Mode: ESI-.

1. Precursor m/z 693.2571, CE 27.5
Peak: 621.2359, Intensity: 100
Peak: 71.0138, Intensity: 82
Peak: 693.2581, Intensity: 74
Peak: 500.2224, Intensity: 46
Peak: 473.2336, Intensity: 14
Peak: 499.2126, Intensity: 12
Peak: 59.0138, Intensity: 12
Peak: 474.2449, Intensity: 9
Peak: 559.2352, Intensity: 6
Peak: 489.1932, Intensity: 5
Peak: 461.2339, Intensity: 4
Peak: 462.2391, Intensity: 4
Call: By mass alone: 71.0138 C3H3O2-, 59.0138 C2H3O2-.

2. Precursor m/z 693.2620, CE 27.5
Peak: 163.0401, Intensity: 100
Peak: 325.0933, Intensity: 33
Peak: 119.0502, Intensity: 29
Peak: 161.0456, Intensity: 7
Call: Candidate ion formulas, none certain: C30H45O18- 0.88. If C30H45O18-: assigned ions: 325.0933 C15H17O8-, 163.0401 C9H7O3-, 161.0456 C6H9O5-, 119.0502 C8H7O-.

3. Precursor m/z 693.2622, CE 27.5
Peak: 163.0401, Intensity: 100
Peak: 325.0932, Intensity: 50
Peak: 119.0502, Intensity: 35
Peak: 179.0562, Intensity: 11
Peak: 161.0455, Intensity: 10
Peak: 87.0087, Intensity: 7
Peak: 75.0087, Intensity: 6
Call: Candidate ion formulas, none certain: C30H45O18- 0.78. If C30H45O18-: assigned ions: 325.0932 C15H17O8-, 179.0562 C6H11O6-, 163.0401 C9H7O3-, 161.0455 C6H9O5-, 119.0502 C8H7O-, 87.0087 C3H3O3-, 75.0087 C2H3O3-.

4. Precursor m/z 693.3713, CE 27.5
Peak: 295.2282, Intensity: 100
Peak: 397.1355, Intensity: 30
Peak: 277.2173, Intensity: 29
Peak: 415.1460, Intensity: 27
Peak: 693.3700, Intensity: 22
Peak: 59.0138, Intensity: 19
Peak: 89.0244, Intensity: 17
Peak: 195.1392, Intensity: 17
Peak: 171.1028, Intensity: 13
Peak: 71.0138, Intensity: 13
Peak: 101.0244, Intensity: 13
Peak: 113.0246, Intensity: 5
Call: Tentative composition C33H57O15-.
Annotated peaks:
  693.3700 C33H57O15- (precursor)
  415.1460 C15H27O13-
  397.1355 C15H25O12-
  295.2282 C18H31O3-
  277.2173 C18H29O2-
  195.1392 C12H19O2-
  171.1028 C9H15O3-
  113.0246 C5H5O3-
  101.0244 C4H5O3-
  89.0244 C3H5O3-
  71.0138 C3H3O2-
  59.0138 C2H3O2-

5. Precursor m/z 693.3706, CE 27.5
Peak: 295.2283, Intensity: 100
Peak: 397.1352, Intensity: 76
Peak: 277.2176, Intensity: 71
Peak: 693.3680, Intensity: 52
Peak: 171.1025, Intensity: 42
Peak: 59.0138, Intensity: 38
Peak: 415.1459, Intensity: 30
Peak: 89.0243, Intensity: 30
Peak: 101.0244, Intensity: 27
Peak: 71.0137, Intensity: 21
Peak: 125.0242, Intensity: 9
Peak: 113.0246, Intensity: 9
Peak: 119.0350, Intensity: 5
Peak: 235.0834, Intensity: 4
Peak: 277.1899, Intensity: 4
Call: Tentative composition C33H57O15-.
Annotated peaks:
  693.3680 C33H57O15- (precursor)
  415.1459 C15H27O13-
  397.1352 C15H25O12-
  295.2283 C18H31O3-
  277.2176 C18H29O2-
  235.0834 C9H15O7-
  171.1025 C9H15O3-
  125.0242 C6H5O3-
  119.0350 C4H7O4-
  113.0246 C5H5O3-
  101.0244 C4H5O3-
  89.0243 C3H5O3-
  71.0137 C3H3O2-
  59.0138 C2H3O2-

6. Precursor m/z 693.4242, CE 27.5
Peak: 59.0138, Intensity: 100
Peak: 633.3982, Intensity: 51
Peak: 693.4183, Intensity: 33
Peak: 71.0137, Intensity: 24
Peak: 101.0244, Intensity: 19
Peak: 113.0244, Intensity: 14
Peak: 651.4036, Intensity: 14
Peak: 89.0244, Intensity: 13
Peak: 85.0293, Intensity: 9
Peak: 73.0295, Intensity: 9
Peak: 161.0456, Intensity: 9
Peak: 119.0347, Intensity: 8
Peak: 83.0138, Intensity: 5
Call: C38H61O11-; most likely C38H62O11 as [M-H]-. No structure assigned.
Annotated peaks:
  693.4183 C38H61O11- (precursor)
  161.0456 C6H9O5-
  119.0347 C4H7O4-
  113.0244 C5H5O3-
  101.0244 C4H5O3-
  89.0244 C3H5O3-
  85.0293 C4H5O2-
  83.0138 C4H3O2-
  73.0295 C3H5O2-
  71.0137 C3H3O2-
  59.0138 C2H3O2-

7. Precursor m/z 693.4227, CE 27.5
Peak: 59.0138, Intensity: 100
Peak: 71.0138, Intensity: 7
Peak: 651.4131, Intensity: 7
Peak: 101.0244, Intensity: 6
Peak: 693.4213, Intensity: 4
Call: C38H61O11-; most likely C38H62O11 as [M-H]-. No structure assigned.
Annotated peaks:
  693.4213 C38H61O11- (precursor)
  651.4131 C36H59O10-
  101.0244 C4H5O3-
  71.0138 C3H3O2-
  59.0138 C2H3O2-

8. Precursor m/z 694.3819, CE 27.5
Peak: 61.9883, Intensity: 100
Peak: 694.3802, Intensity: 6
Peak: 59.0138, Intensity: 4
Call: Candidate ion formulas, none certain: C36H56NO12- 0.46.

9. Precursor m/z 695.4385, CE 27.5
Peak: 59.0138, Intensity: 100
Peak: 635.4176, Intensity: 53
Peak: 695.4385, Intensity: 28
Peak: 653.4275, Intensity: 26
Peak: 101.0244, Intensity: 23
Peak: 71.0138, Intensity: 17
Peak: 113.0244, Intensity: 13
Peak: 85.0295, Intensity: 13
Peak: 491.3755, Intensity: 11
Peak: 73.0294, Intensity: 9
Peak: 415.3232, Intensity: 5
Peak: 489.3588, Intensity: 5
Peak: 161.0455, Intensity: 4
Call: Tentative composition C38H63O11-.
Annotated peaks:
  695.4385 C38H63O11- (precursor)
  653.4275 C36H61O10-
  635.4176 C36H59O9-
  491.3755 C30H51O5-
  489.3588 C30H49O5-
  415.3232 C27H43O3-
  161.0455 C6H9O5-
  113.0244 C5H5O3-
  101.0244 C4H5O3-
  85.0295 C4H5O2-
  73.0294 C3H5O2-
  71.0138 C3H3O2-
  59.0138 C2H3O2-

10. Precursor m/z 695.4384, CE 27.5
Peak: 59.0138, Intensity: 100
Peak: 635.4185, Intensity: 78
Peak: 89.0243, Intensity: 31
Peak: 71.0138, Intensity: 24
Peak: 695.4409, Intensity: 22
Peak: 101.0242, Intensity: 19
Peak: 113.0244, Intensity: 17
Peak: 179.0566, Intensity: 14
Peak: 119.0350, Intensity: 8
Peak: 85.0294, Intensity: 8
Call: Tentative composition C38H63O11-.
Annotated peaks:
  695.4409 C38H63O11- (precursor)
  635.4185 C36H59O9-
  179.0566 C6H11O6-
  119.0350 C4H7O4-
  113.0244 C5H5O3-
  101.0242 C4H5O3-
  89.0243 C3H5O3-
  85.0294 C4H5O2-
  71.0138 C3H3O2-
  59.0138 C2H3O2-

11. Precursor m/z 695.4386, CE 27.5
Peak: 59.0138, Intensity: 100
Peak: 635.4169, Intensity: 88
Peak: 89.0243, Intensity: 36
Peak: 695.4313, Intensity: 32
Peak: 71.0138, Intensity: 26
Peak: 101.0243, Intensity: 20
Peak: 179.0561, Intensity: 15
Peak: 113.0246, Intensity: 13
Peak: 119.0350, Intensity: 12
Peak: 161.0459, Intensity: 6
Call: Tentative composition C38H63O11-.
Annotated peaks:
  695.4313 C38H63O11- (precursor)
  635.4169 C36H59O9-
  179.0561 C6H11O6-
  161.0459 C6H9O5-
  119.0350 C4H7O4-
  113.0246 C5H5O3-
  101.0243 C4H5O3-
  89.0243 C3H5O3-
  71.0138 C3H3O2-
  59.0138 C2H3O2-

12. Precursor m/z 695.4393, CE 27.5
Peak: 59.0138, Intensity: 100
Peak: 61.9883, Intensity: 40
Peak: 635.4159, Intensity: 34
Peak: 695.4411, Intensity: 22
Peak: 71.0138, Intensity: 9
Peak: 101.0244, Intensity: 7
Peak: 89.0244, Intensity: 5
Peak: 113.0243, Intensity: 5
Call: Tentative composition C38H63O11-.
Annotated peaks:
  695.4411 C38H63O11- (precursor)
  635.4159 C36H59O9-
  113.0243 C5H5O3-
  101.0244 C4H5O3-
  89.0244 C3H5O3-
  71.0138 C3H3O2-
  59.0138 C2H3O2-

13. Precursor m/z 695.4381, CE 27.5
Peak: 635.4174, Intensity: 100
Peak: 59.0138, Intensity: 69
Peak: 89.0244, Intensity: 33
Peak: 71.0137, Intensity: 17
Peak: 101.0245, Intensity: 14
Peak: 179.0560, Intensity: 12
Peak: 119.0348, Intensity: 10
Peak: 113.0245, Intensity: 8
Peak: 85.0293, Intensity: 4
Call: Tentative composition C38H63O11-.
Annotated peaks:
  635.4174 C36H59O9-
  179.0560 C6H11O6-
  119.0348 C4H7O4-
  113.0245 C5H5O3-
  101.0245 C4H5O3-
  89.0244 C3H5O3-
  85.0293 C4H5O2-
  71.0137 C3H3O2-
  59.0138 C2H3O2-

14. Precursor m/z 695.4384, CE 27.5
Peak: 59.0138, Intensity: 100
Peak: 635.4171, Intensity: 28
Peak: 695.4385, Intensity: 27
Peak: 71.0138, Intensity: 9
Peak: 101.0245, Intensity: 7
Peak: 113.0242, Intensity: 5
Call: Tentative composition C38H63O11-.
Annotated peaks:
  695.4385 C38H63O11- (precursor)
  635.4171 C36H59O9-
  113.0242 C5H5O3-
  101.0245 C4H5O3-
  71.0138 C3H3O2-
  59.0138 C2H3O2-

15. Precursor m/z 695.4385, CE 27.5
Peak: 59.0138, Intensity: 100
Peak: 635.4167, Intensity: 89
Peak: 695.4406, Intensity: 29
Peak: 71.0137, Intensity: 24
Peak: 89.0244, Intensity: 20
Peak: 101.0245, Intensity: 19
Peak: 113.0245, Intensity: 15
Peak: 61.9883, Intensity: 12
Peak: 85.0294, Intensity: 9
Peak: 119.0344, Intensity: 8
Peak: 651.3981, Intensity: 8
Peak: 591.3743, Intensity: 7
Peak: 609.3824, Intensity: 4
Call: Tentative composition C38H63O11-.
Annotated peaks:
  695.4406 C38H63O11- (precursor)
  635.4167 C36H59O9-
  609.3824 C37H53O7-
  591.3743 C30H55O11-
  119.0344 C4H7O4-
  113.0245 C5H5O3-
  101.0245 C4H5O3-
  89.0244 C3H5O3-
  85.0294 C4H5O2-
  71.0137 C3H3O2-
  59.0138 C2H3O2-

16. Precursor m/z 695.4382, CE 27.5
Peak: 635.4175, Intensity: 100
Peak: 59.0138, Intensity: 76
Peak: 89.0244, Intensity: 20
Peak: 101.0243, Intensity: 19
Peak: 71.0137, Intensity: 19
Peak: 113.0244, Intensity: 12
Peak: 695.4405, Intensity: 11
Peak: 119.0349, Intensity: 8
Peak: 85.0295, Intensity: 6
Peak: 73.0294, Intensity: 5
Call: Tentative composition C38H63O11-.
Annotated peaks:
  695.4405 C38H63O11- (precursor)
  635.4175 C36H59O9-
  119.0349 C4H7O4-
  113.0244 C5H5O3-
  101.0243 C4H5O3-
  89.0244 C3H5O3-
  85.0295 C4H5O2-
  73.0294 C3H5O2-
  71.0137 C3H3O2-
  59.0138 C2H3O2-

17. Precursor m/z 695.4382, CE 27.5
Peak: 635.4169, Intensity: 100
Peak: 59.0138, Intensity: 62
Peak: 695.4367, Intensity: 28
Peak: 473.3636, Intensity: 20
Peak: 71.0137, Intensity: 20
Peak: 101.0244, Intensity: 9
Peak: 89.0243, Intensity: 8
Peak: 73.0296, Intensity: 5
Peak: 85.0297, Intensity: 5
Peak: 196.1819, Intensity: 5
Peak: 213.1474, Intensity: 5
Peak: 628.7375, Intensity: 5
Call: Tentative composition C38H63O11-.
Annotated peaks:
  695.4367 C38H63O11- (precursor)
  635.4169 C36H59O9-
  473.3636 C30H49O4-
  101.0244 C4H5O3-
  89.0243 C3H5O3-
  85.0297 C4H5O2-
  73.0296 C3H5O2-
  71.0137 C3H3O2-
  59.0138 C2H3O2-

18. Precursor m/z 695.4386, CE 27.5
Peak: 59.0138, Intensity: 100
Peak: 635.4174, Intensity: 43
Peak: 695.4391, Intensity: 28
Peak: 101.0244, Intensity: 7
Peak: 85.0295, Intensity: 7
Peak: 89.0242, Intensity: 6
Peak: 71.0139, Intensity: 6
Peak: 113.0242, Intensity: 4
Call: Tentative composition C38H63O11-.
Annotated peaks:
  695.4391 C38H63O11- (precursor)
  635.4174 C36H59O9-
  113.0242 C5H5O3-
  101.0244 C4H5O3-
  89.0242 C3H5O3-
  85.0295 C4H5O2-
  71.0139 C3H3O2-
  59.0138 C2H3O2-

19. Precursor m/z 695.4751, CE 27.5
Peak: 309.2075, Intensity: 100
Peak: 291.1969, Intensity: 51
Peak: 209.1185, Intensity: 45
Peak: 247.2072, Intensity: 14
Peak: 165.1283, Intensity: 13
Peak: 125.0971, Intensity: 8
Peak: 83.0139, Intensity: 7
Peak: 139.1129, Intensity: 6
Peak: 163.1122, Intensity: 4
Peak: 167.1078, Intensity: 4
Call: Candidate ion formulas, none certain: C39H67O10- 0.66. If C39H67O10-: peaks explained: 309.2075 C18H29O4-, 291.1969 C18H27O3-, 247.2072 C17H27O-, 209.1185 C12H17O3-, 167.1078 C10H15O2-, 165.1283 C11H17O-, 163.1122 C11H15O-, 139.1129 C9H15O-, 125.0971 C8H13O-, 83.0139 C4H3O2-.

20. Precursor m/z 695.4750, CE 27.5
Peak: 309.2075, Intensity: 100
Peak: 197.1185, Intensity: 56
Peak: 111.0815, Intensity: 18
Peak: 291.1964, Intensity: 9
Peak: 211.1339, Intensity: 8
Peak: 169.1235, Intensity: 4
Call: Candidate ion formulas, none certain: C39H67O10- 0.78; C40H63N4O6- 0.15. If C39H67O10-: assigned ions: 309.2075 C18H29O4-, 291.1964 C18H27O3-, 211.1339 C12H19O3-, 197.1185 C11H17O3-, 169.1235 C10H17O2-, 111.0815 C7H11O-.

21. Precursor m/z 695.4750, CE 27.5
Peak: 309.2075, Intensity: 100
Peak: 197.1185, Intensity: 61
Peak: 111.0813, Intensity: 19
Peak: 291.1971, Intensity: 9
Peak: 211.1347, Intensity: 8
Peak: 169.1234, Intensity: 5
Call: Candidate ion formulas, none certain: C39H67O10- 0.67. If C39H67O10-: fragment formulas: 309.2075 C18H29O4-, 291.1971 C18H27O3-, 211.1347 C12H19O3-, 197.1185 C11H17O3-, 169.1234 C10H17O2-, 111.0813 C7H11O-.

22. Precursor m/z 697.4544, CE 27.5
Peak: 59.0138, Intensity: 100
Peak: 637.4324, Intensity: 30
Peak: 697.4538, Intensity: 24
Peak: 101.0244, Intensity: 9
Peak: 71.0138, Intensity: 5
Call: Candidate ion formulas, none certain: C38H65O11- 0.61. If C38H65O11-: main product ions: 637.4324 C36H61O9-, 101.0244 C4H5O3-, 71.0138 C3H3O2-, 59.0138 C2H3O2-.

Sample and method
Study organism: Astragalus membranaceus
Mass spectrometer: Q Exactive
Title: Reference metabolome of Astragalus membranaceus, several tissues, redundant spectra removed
